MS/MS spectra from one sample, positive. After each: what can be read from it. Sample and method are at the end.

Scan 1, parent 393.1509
strong (>30%): 216.087 [C10H10N5O+ loss of C6H11NO5] 240.087 [C12H10N5O+ loss of C4H11NO5] 300.108 [C14H14N5O3+ loss of C2H7NO3] 393.150 [C16H21N6O6+ precursor]
medium (5-30%): 70.065 [C4H8N+] 84.081 [C5H10N+] 120.081 [C8H10N+] 204.088 [C9H10N5O+ loss of C7H11NO5] 218.103 [C10H12N5O+ loss of C6H9NO5] 225.065 [C13H9N2O2+ loss of C3H12N4O4] 230.103 [C11H12N5O+ loss of C5H9NO5] 246.098 [C11H12N5O2+ loss of C5H9NO4] 375.138
weak (<5%): 72.080 86.096 [C5H12N+] 166.086 216.067 333.131 [C14H17N6O4+ loss of C2H4O2]
-> [M+H]+ of C16H20N6O6; best candidate, uncertain: COC(=O)NC(C(=O)OC)C(O)Cc1c(C)nc2n(C)c3nc[nH]c3c(=O)n12. Class: Carboxylic acids and derivatives. Estimated probability 0.67. Retention 3.7 min.
Possible structures for C16H20N6O6 [M+H]+ (probability): COC(=O)NC(C(=O)OC)C(O)Cc1c(C)nc2n(C)c3nc[nH]c3c(=O)n12 0.67; other 0.33

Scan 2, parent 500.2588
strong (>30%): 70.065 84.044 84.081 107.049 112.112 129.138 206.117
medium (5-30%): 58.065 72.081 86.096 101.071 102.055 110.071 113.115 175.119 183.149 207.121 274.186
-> Fragments with one fitting formula: 129.138 C7H17N2+, 112.112 C7H14N+, 110.071 C5H8N3+, 107.049 C7H7O+, 102.055 C4H8NO2+, 101.071 C4H9N2O+, 86.096 C5H12N+, 84.081 C5H10N+, 84.044 C4H6NO+, 72.081 C4H10N+, 70.065 C4H8N+, 58.065 C3H8N+. Candidate ion formulas, none certain: C23H38N3O9+ (90% of fragment height). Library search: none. Retention 3.5 min.

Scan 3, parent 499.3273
strong (>30%): 84.081 [C5H10N+] 107.049 [C7H7O+] 112.112 [C7H14N+] 206.117 [C12H16NO2+] 499.328 [C28H43N4O4+ precursor]
medium (5-30%): 58.065 [C3H8N+] 70.065 [C4H8N+] 72.081 [C4H10N+] 110.071 [C5H8N3+] 129.138 [C7H17N2+] 149.059 [C9H9O2+] 205.133 [C12H17N2O+] 277.191 [C16H25N2O2+]
weak (<5%): 84.044 220.133 [C13H18NO2+] 351.273 425.242 [C25H33N2O4+ loss of C3H10N2] 482.302 [C28H40N3O4+ loss of NH3]
-> Tentatively O=C(CCc1ccccc1O)NCCCNCCCCNCCCNC(=O)CCc1ccccc1O or a related isomer (C28H42N4O4, [M+H]+). Class: Phenols. Estimated probability 0.51. Retention 3.5 min.
Possible structures for C28H42N4O4 [M+H]+ (probability): O=C(CCc1ccccc1O)NCCCNCCCCNCCCNC(=O)CCc1ccccc1O 0.17; NCCCNCCCCN(CCCNC(=O)CCc1ccc(O)cc1)C(=O)CCc1ccc(O)cc1 (in silico) 0.07; O=C(CCc1ccc(O)cc1)NCCCNCCCCNCCCNC(=O)CCc1ccc(O)cc1 0.04; other 0.72

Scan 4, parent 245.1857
strong (>30%): 86.096 [C5H12N+ loss of C7H13NO3]
medium (5-30%): 69.070 [C5H9+ loss of C7H16N2O3] 84.081 [C5H10N+ loss of C7H15NO3] 114.066 245.185 [C12H25N2O3+ precursor]
-> Likely H-Leu-Ile-OH, CCC(C)C(NC(=O)C(N)CC(C)C)C(=O)O or a close isomer (C12H24N2O3, [M+H]+). Class: Carboxylic acids and derivatives. Estimated probability 0.72. Retention 3.5 min.
Possible structures for C12H24N2O3 [M+H]+ (probability): H-Leu-Ile-OH, CCC(C)C(NC(=O)C(N)CC(C)C)C(=O)O 0.10; Leucylleucine, CC(C)CC(N)C(=O)NC(CC(C)C)C(=O)O 0.05; H-Ile-Leu-OH, CCC(C)C(N)C(=O)NC(CC(C)C)C(=O)O 0.05; Isoleucylisoleucine, CCC(C)C(N)C(=O)NC(C(=O)O)C(C)CC 0.04; other 0.76

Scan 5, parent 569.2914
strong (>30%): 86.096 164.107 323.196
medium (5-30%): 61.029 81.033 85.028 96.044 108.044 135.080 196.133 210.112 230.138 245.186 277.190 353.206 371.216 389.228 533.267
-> Neutral losses: C12H20O10 to 245.186. Fragments with one fitting formula: 164.107 C10H14NO+, 135.080 C9H11O+, 108.044 C6H6NO+, 96.044 C5H6NO+, 86.096 C5H12N+, 85.028 C4H5O2+, 81.033 C5H5O+, 61.029 C2H5O2+. No confident formula. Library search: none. Retention 3.6 min.

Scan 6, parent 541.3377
strong (>30%): 112.112 [C7H14N+] 191.070 [C11H11O3+] 541.337 [C30H45N4O5+ precursor]
medium (5-30%): 84.081 [C5H10N+] 98.096 [C6H12N+] 107.049 [C7H7O+] 129.138 [C7H17N2+] 148.052 151.075 [C9H11O2+] 155.118 [C8H15N2O+] 163.075 [C10H11O2+] 248.128 [C14H18NO3+] 377.253 [C20H33N4O3+ loss of C10H12O2]
weak (<5%): 58.065 [C3H8N+] 113.071 [C5H9N2O+] 206.117 [C12H16NO2+] 303.170 362.242
-> C30H45N4O5+; most likely C30H44N4O5 as [M+H]+. No structure assigned. Estimated probability 0.90. Retention 3.6 min.

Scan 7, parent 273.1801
strong (>30%): 86.096 [C5H12N+ loss of C8H13NO4] 100.076 [C5H10NO+ loss of C8H15NO3] 160.108 168.138 [C10H18NO+ loss of C3H7NO3] 214.143 [C11H20NO3+ loss of C2H5NO]
medium (5-30%): 55.054 [C4H7+] 69.070 [C5H9+] 70.065 [C4H8N+] 82.065 [C5H8N+ loss of C8H17NO4] 101.059 [C5H9O2+ loss of C8H16N2O2] 112.076 [C6H10NO+ loss of C7H15NO3] 132.102 [C6H14NO2+ loss of C7H11NO2] 139.112 [C9H15O+ loss of C4H10N2O3] 142.097 167.154 [C10H19N2+ loss of C3H6O4] 213.160 [C11H21N2O2+ loss of C2H4O2] 219.148 [C13H19N2O+ loss of 3 H2O] 255.169 [C13H23N2O3+ loss of H2O]
-> Tentative composition C13H25N2O4+. Estimated probability 0.53. Retention 3.7 min.

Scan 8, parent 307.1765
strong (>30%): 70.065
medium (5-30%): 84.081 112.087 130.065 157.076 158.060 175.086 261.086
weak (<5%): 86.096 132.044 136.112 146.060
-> Fragments with one fitting formula: 157.076 C10H9N2+, 130.065 C9H8N+, 112.087 C5H10N3+, 84.081 C5H10N+, 70.065 C4H8N+. Candidate ion formulas, none certain: C15H23N4O3+ (84% of fragment height). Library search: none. Retention 3.5 min.

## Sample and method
Sample origin: Mus musculus
MS platform: Q Exactive
Sample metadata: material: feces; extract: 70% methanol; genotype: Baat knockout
Project: BAAT knockout mouse metabolome
